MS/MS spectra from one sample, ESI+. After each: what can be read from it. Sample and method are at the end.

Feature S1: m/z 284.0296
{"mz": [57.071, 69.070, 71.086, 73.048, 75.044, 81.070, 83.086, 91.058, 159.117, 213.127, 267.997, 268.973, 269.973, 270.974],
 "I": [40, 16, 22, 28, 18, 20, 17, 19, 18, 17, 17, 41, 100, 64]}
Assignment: Low-mass fragments fit 83.086 C6H11+, 81.070 C6H9+, 75.044 C3H7O2+, 71.086 C5H11+, 69.070 C5H9+. tR 0.3 min.

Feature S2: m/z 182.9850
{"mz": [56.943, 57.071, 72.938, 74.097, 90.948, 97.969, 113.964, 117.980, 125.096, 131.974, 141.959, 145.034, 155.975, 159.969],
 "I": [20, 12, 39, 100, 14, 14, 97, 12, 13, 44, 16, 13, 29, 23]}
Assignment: Reads as inorganic or metal-containing ion. tR 0.6 min.

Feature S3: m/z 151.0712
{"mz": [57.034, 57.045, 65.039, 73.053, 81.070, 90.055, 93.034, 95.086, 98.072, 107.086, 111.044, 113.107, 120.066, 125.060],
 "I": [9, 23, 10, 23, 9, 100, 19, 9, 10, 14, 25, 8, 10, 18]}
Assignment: Ion formula probably C4H11N2O4+. tR 0.5 min.
Peak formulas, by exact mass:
m/z 57.034 C3H5O+ (loss of CH6N2O3)
m/z 57.045 C2H5N2+ (loss of C2H6O4)
m/z 90.055 C3H8NO2+ (loss of CH3NO2)

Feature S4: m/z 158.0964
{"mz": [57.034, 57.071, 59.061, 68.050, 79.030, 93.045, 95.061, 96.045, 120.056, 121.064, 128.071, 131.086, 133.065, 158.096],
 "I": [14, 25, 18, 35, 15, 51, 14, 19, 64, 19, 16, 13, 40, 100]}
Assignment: No confident match or formula. tR 0.3 min.

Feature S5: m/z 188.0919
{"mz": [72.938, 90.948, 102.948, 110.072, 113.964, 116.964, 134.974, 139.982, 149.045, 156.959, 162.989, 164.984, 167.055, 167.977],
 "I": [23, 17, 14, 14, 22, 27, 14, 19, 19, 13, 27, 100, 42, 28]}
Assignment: Reads as siloxane background ion. A better scan would help confirm this. tR 0.5 min.

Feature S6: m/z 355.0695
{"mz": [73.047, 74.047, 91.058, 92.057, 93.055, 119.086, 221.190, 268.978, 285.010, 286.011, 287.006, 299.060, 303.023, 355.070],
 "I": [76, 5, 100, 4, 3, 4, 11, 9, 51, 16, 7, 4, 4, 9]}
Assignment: Reads as siloxane background ion. tR 0.4 min.

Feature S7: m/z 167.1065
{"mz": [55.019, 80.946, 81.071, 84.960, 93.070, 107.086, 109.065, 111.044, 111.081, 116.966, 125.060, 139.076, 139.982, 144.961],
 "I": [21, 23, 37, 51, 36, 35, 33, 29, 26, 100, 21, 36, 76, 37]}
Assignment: Precursor loses C2H4 to 139.076, C3H6 to 125.060, C4H8 to 111.044, C2H4O2 to 107.086. Low-mass fragments fit 139.076 C8H11O2+, 125.060 C7H9O2+, 111.081 C7H11O+, 111.044 C6H7O2+, 109.065 C7H9O+, 107.086 C8H11+, 93.070 C7H9+. tR 0.7 min.

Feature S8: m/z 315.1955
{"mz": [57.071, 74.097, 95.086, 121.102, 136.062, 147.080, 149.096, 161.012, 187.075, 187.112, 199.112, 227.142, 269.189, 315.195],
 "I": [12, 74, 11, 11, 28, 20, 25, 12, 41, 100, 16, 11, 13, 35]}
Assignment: Tentatively CC(C)c1ccc2c(c1)C(=O)CC1C(C)(C(=O)O)CCCC21C or a related isomer (C20H26O3, [M+H]+). tR 0.5 min.
Candidates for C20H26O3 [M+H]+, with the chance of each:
CC(C)c1ccc2c(c1)C(=O)CC1C(C)(C(=O)O)CCCC21C 13%
CC(C)c1ccc2c(c1)C(=O)CC1C(C)(OC=O)CCCC21C 8%
12-Oxograndiflorenic acid, C=C1CC23CCC4C(C)(C(=O)O)CCCC4(C)C2=CC(=O)C1C3 5%
other 74%
Peak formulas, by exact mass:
m/z 57.071 C4H9+
m/z 95.086 C7H11+
m/z 147.080 C10H11O+
m/z 149.096 C10H13O+
m/z 187.075 C12H11O2+
m/z 187.112 C13H15O+
m/z 199.112 C14H15O+
m/z 315.195 C20H27O3+ precursor

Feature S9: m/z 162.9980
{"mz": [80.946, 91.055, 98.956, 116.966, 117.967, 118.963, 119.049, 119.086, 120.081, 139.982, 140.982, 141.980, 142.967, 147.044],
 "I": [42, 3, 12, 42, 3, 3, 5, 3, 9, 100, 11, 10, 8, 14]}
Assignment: Reads as inorganic or metal-containing ion. tR 0.6 min.

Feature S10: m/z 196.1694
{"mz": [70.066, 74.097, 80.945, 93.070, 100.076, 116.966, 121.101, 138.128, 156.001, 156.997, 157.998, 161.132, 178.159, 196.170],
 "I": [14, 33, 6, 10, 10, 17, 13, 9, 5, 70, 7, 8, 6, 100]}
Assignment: Ion formula C12H22NO+; adduct and structure open. A better scan would help confirm this. tR 0.7 min.
Peak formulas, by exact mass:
m/z 70.066 C4H8N+
m/z 74.097 C4H12N+
m/z 93.070 C7H9+
m/z 100.076 C5H10NO+ (loss of C7H12)
m/z 138.128 C9H16N+ (loss of C3H6O)
m/z 161.132 C12H17+ (loss of H2O + NH3)
m/z 178.159 C12H20N+ (loss of H2O)
m/z 196.170 C12H22NO+ precursor

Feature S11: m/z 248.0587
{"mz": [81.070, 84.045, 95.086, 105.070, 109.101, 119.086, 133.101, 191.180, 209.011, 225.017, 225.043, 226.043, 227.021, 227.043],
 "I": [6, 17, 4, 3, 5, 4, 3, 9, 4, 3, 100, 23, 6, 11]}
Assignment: Reads as siloxane background ion. tR 0.3 min.

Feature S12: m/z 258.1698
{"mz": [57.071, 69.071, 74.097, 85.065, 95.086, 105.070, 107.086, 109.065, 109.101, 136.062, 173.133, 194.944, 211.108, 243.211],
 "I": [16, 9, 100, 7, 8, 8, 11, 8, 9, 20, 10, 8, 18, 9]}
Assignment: Ion formula probably C13H24NO4+. tR 0.6 min.
Peak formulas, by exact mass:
m/z 57.071 C4H9+
m/z 69.071 C5H9+
m/z 85.065 C5H9O+
m/z 95.086 C7H11+
m/z 105.070 C8H9+
m/z 107.086 C8H11+
m/z 109.065 C7H9O+
m/z 109.101 C8H13+

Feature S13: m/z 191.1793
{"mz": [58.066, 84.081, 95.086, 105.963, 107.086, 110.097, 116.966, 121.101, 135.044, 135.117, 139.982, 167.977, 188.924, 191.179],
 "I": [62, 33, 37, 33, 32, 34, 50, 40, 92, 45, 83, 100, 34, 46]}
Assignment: Low-mass fragments fit 107.086 C8H11+, 95.086 C7H11+. tR 0.6 min.

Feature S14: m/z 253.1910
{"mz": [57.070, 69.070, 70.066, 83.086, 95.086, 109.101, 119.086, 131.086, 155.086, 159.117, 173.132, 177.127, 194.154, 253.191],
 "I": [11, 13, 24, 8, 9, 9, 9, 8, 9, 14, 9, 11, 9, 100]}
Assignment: Ion formula probably C14H25N2O2+. Another ion of the same compound would help confirm this. tR 0.5 min.
Peak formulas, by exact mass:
m/z 57.070 C4H9+
m/z 69.070 C5H9+
m/z 70.066 C4H8N+
m/z 83.086 C6H11+
m/z 95.086 C7H11+
m/z 109.101 C8H13+
m/z 119.086 C9H11+
m/z 177.127 C12H17O+ (loss of C2H8N2O)
m/z 194.154 C12H20NO+ (loss of C2H5NO)
m/z 253.191 C14H25N2O2+ precursor

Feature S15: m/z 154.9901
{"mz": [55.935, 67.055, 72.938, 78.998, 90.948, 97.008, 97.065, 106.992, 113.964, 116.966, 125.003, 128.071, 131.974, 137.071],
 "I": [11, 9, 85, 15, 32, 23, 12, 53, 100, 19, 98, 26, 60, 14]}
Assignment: Likely iron adduct ion: FeC4H7N2O+. tR 0.6 min.

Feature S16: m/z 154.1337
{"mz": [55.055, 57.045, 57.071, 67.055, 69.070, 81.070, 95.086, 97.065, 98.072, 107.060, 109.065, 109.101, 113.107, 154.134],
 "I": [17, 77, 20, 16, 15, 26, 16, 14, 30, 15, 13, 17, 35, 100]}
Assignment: Ion formula probably C8H16N3+. tR 0.5 min.
Peak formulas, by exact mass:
m/z 55.055 C4H7+ (loss of C4H9N3)
m/z 57.045 C2H5N2+ (loss of C6H11N)
m/z 57.071 C4H9+ (loss of C4H7N3)
m/z 67.055 C5H7+ (loss of C3H9N3)
m/z 69.070 C5H9+ (loss of C3H7N3)
m/z 81.070 C6H9+ (loss of C2H7N3)
m/z 95.086 C7H11+ (loss of CH5N3)
m/z 98.072 C4H8N3+ (loss of C4H8)
m/z 113.107 C6H13N2+ (loss of C2H3N)
m/z 154.134 C8H16N3+ precursor

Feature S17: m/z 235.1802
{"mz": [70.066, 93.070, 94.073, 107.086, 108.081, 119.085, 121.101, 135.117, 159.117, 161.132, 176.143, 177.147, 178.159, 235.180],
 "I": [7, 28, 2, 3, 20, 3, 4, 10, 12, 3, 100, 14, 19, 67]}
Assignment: Ion formula probably C14H23N2O+. tR 0.7 min.
Peak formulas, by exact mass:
m/z 70.066 C4H8N+
m/z 93.070 C7H9+
m/z 108.081 C7H10N+
m/z 176.143 C12H18N+ (loss of C2H5NO)
m/z 178.159 C12H20N+ (loss of C2H3NO)
m/z 235.180 C14H23N2O+ precursor

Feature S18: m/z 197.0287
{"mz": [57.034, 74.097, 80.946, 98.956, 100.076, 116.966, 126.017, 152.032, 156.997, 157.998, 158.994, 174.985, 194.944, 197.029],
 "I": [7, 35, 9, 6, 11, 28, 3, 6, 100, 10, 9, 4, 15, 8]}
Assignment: Reads as inorganic or metal-containing ion. A better scan would help confirm this. tR 0.5 min.

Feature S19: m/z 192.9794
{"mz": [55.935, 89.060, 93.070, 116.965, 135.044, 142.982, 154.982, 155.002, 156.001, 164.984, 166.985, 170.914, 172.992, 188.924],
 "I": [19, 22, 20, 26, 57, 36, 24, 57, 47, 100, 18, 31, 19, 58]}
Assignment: Reads as inorganic or metal-containing ion. A better scan would help confirm this. tR 0.5 min.

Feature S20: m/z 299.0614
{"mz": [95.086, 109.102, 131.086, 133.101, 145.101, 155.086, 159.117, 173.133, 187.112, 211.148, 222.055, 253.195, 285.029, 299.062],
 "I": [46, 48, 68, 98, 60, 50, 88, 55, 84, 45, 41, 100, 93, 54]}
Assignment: Low-mass fragments fit 95.086 C7H11+. tR 0.2 min.

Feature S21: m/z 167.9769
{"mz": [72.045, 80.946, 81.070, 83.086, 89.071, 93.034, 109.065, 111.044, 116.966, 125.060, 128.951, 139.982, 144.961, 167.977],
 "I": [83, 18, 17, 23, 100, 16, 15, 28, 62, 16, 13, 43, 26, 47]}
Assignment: Precursor loses CO to 139.982. tR 0.6 min.

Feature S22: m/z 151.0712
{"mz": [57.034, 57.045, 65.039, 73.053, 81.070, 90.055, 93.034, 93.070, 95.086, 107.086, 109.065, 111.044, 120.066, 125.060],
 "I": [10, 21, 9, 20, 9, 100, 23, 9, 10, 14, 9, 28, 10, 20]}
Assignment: Ion formula probably C4H11N2O4+. tR 0.1 min.
Peak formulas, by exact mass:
m/z 57.034 C3H5O+ (loss of CH6N2O3)
m/z 57.045 C2H5N2+ (loss of C2H6O4)
m/z 90.055 C3H8NO2+ (loss of CH3NO2)

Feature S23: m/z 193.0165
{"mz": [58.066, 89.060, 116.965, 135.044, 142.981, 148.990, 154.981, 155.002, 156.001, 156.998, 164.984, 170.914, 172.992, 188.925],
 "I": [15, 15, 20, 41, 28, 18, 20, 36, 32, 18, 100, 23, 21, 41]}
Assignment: Reads as inorganic or metal-containing ion. tR 0.5 min.

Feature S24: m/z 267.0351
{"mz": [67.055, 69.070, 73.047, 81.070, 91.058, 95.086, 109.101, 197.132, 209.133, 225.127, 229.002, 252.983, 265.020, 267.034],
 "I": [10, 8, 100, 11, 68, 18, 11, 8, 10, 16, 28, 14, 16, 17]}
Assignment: Unassigned. tR 0.5 min.

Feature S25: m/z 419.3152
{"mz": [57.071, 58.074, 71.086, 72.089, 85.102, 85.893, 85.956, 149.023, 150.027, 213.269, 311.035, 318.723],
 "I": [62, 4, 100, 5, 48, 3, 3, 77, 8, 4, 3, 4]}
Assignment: C26H43O4+; most likely C26H42O4 as [M+H]+. No structure assigned. Class: Benzene and substituted derivatives. tR 0.2 min.
Candidates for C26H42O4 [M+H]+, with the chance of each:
Diisononyl phthalate, CC(C)CCCCCCOC(=O)c1ccccc1C(=O)OCCCCCCC(C)C 30%
Bis(3,5,5-trimethylhexyl) phthalate, CC(CCOC(=O)c1ccccc1C(=O)OCCC(C)CC(C)(C)C)CC(C)(C)C 5%
bis(2,4-dimethylheptyl) benzene-1,2-dicarboxylate, CCCC(C)CC(C)COC(=O)c1ccccc1C(=O)OCC(C)CC(C)CCC 3%
other 62%
Peak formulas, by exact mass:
m/z 57.071 C4H9+
m/z 71.086 C5H11+
m/z 85.102 C6H13+
m/z 149.023 C8H5O3+

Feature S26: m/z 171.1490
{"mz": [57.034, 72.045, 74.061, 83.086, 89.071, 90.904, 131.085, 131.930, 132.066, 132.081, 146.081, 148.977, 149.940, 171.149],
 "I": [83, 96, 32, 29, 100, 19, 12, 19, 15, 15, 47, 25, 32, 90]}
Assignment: C9H19N2O+; most likely C9H18N2O as [M+H]+. No structure assigned. tR 0.7 min.
Peak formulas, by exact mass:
m/z 57.034 C3H5O+
m/z 72.045 C3H6NO+ (loss of C6H13N)
m/z 74.061 C3H8NO+ (loss of C6H11N)
m/z 83.086 C6H11+ (loss of C3H8N2O)
m/z 89.071 C3H9N2O+ (loss of C6H10)
m/z 171.149 C9H19N2O+ precursor

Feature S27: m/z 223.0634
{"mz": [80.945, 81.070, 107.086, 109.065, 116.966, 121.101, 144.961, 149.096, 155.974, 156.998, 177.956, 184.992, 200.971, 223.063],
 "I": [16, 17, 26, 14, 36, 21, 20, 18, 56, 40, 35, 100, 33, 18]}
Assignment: Low-mass fragments fit 109.065 C7H9O+, 107.086 C8H11+, 81.070 C6H9+. tR 0.6 min.

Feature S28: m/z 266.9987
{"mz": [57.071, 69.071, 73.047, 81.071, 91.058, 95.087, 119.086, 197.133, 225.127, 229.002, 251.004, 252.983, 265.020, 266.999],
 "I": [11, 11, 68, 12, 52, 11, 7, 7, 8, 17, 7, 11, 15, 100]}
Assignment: Not annotated. tR 0.1 min.

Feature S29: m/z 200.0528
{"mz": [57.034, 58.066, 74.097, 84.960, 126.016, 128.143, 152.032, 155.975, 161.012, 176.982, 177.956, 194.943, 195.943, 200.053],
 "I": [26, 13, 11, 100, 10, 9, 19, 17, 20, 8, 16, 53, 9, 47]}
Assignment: No annotation. tR 0.5 min.

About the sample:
Source given for the study: environmental samples
MS platform: Q Exactive HF
Preparation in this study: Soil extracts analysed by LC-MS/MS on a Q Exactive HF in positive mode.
Material: forest soil
Method: positive mode LC-MS/MS, Q Exactive HF
Setting: forest
Project: Tuebingen Forest Soil Meta-Metabolome
Keywords: Soil, Meta-Metabolome
MassIVE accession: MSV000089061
